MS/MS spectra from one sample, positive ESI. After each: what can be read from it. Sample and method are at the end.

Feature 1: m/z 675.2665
111.0433 (rel. 3)
131.0706 (rel. 3)
133.0845 (rel. 4)
137.0614 (rel. 5)
143.0706 (rel. 3)
151.0396 (rel. 100) (C8H7O3+)
152.0414 (rel. 11)
169.0485 (rel. 3)
181.0501 (rel. 12) (C9H9O4+)
194.1258 (rel. 3)
207.8933 (rel. 4)
246.1581 (rel. 3)
257.1147 (rel. 3)
265.0927 (rel. 3)
295.0754 (rel. 5) (C21H11O2+)
295.1305 (rel. 3)
310.0879 (rel. 3)
313.0920 (rel. 26) (C14H17O8+)
314.1027 (rel. 16)
315.0946 (rel. 5)
319.1222 (rel. 3)
321.1356 (rel. 3)
327.1598 (rel. 11) (C20H23O4+)
328.1578 (rel. 3)
345.1734 (rel. 3)
347.1768 (rel. 4)
351.1664 (rel. 5) (C15H27O9+)
351.2119 (rel. 6) (C27H27+)
387.1019 (rel. 3)
439.1231 (rel. 3)
464.1992 (rel. 3)
508.6624 (rel. 3)
511.1784 (rel. 3)
619.3937 (rel. 3)
620.2196 (rel. 4)
662.3739 (rel. 3)
Result: Tentative composition C34H43O14+. A better scan would help confirm this. Eluted at 3.4 min.
Ranked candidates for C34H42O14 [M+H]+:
- COc1cc(CC(CO)C(CO)Cc2ccc(OC3OC(COC(=O)c4ccc(O)c(OC)c4)C(O)C(O)C3O)c(OC)c2)ccc1O: 15%
- not listed: 85%

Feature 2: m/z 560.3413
80.0517 (rel. 6)
87.0436 (rel. 23) (C4H7O2+)
89.0596 (rel. 57) (C4H9O2+)
90.0598 (rel. 12)
102.0702 (rel. 9)
107.0689 (rel. 7)
117.0925 (rel. 7)
124.0837 (rel. 14)
133.0862 (rel. 100) (C6H13O3+)
146.0933 (rel. 18)
155.1001 (rel. 46)
175.0951 (rel. 11)
177.1123 (rel. 64) (C8H17O4+)
199.1283 (rel. 44)
209.0804 (rel. 8) (C11H13O4+)
210.1181 (rel. 6)
221.1394 (rel. 71) (C10H21O5+)
232.1340 (rel. 6) (C14H18NO2+)
233.0759 (rel. 6)
239.1595 (rel. 8)
243.1530 (rel. 25)
244.1169 (rel. 6) (C11H18NO5+)
265.1642 (rel. 18) (C12H25O6+)
283.1290 (rel. 6)
353.2109 (rel. 7)
399.7415 (rel. 7)
455.1797 (rel. 6)
455.6879 (rel. 6)
485.3084 (rel. 7)
502.2613 (rel. 6)
549.3185 (rel. 13)
549.8138 (rel. 14)
557.2938 (rel. 14)
557.8329 (rel. 12)
558.2609 (rel. 6)
558.3040 (rel. 7)
Result: Tentative composition C28H50NO10+. A better scan would help confirm this. Eluted at 3.4 min.

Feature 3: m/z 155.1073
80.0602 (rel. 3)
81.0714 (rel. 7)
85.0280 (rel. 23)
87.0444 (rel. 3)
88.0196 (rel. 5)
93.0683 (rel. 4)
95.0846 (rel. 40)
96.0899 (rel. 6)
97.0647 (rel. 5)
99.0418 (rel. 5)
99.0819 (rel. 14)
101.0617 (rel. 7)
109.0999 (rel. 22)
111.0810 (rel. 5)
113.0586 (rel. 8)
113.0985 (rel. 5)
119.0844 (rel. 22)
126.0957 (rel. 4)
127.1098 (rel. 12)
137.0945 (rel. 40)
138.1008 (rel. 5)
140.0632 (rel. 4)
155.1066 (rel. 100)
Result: Tentative composition C9H15O2+. A better scan would help confirm this. Eluted at 3.4 min.

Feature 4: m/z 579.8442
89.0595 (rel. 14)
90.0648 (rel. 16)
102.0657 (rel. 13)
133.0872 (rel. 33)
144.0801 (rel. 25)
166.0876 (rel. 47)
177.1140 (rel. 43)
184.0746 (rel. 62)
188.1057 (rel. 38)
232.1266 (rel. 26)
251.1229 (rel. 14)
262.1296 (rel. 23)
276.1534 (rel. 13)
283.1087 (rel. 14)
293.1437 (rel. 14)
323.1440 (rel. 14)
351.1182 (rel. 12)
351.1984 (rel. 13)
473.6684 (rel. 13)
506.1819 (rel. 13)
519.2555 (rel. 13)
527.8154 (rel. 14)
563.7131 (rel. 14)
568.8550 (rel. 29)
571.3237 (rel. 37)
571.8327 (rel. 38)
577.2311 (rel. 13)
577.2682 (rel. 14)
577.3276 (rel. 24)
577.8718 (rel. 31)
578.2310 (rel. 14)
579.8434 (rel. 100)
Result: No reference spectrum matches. Formula: undetermined. By mass alone: 144.0801 C10H10N+, 102.0657 C3H8N3O+, 89.0595 C4H9O2+. Eluted at 3.4 min.

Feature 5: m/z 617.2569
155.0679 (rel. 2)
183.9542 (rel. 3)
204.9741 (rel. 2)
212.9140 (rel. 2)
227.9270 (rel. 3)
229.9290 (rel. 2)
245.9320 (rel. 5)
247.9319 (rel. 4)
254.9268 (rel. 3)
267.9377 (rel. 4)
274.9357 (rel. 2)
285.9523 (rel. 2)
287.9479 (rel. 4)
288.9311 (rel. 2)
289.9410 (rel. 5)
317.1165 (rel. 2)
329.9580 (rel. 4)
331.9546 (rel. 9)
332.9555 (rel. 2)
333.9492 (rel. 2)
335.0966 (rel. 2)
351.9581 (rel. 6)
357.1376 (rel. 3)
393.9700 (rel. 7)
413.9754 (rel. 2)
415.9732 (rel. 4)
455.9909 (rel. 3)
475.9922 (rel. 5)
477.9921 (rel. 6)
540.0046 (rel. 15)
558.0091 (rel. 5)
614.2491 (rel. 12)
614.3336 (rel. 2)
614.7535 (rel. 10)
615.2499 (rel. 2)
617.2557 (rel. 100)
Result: Tentative composition C30H42NaO12+. A better scan would help confirm this. Eluted at 3.4 min.

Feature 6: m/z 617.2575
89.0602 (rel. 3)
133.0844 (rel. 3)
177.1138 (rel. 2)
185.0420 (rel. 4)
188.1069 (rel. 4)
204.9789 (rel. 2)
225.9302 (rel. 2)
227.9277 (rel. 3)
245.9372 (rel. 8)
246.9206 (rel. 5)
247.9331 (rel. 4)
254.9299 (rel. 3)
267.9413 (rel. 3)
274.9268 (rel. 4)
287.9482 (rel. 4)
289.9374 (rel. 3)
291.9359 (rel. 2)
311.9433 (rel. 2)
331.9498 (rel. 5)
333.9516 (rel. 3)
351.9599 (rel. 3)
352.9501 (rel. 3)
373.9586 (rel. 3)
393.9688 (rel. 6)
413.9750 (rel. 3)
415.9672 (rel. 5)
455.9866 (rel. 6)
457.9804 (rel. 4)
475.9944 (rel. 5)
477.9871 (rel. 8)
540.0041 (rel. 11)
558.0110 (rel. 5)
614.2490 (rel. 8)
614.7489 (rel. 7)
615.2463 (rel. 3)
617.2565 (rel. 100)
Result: Tentative composition C30H42NaO12+. A better scan would help confirm this. Eluted at 3.5 min.

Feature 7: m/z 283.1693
99.0420 (rel. 2)
107.0491 (rel. 100) (C7H7O+)
108.0501 (rel. 11)
121.0257 (rel. 5)
121.0692 (rel. 5)
122.1072 (rel. 2)
133.0656 (rel. 3)
135.0743 (rel. 2)
143.0754 (rel. 3)
143.0900 (rel. 5)
147.0814 (rel. 12) (C10H11O+)
147.1201 (rel. 2)
149.0635 (rel. 4)
149.0966 (rel. 3)
156.0117 (rel. 3)
164.9886 (rel. 3)
165.0901 (rel. 4)
171.1092 (rel. 5)
181.1073 (rel. 4)
188.0695 (rel. 3)
189.1283 (rel. 24) (C13H17O+ (loss of C6H6O))
194.0807 (rel. 2)
202.1092 (rel. 4)
203.1122 (rel. 2)
208.0851 (rel. 3)
221.1255 (rel. 3)
221.1837 (rel. 2)
227.0567 (rel. 2)
239.1471 (rel. 2)
242.1294 (rel. 3)
246.1587 (rel. 2)
247.2491 (rel. 3)
251.9991 (rel. 4)
266.1441 (rel. 3)
281.1510 (rel. 3)
283.1712 (rel. 11) (precursor)
Result: Ion formula C19H23O2+; adduct and structure open. A better scan would help confirm this. Eluted at 3.5 min.

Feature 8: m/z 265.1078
109.0675 (rel. 8)
114.0936 (rel. 9)
115.0552 (rel. 17) (C9H7+)
117.0706 (rel. 14) (C9H9+)
120.0401 (rel. 8)
121.1019 (rel. 7) (C9H13+)
143.0937 (rel. 11)
145.0652 (rel. 36) (C10H9O+)
146.0679 (rel. 12)
147.0429 (rel. 7)
155.0638 (rel. 20)
157.0493 (rel. 9) (C7H9O4+)
157.0669 (rel. 9)
157.1173 (rel. 9)
161.0577 (rel. 10)
161.0830 (rel. 9)
173.0616 (rel. 84)
174.0688 (rel. 16)
175.0387 (rel. 15) (C10H7O3+ (loss of C4H10O2))
183.0659 (rel. 7) (C9H11O4+ (loss of C5H6O))
185.1127 (rel. 7)
187.0730 (rel. 10)
189.0352 (rel. 7)
190.0618 (rel. 65) (C11H10O3+•)
192.0404 (rel. 9)
194.1412 (rel. 12)
204.0788 (rel. 8)
205.0551 (rel. 10)
205.0854 (rel. 100) (C12H13O3+ (loss of C2H4O2))
206.0908 (rel. 17)
217.0850 (rel. 75) (C13H13O3+ (loss of CH4O2))
220.1434 (rel. 13)
223.0944 (rel. 18)
235.0994 (rel. 17)
247.1011 (rel. 8)
247.1223 (rel. 10)
Result: Ion formula C14H17O5+; adduct and structure open. A better scan would help confirm this. Eluted at 3.5 min.
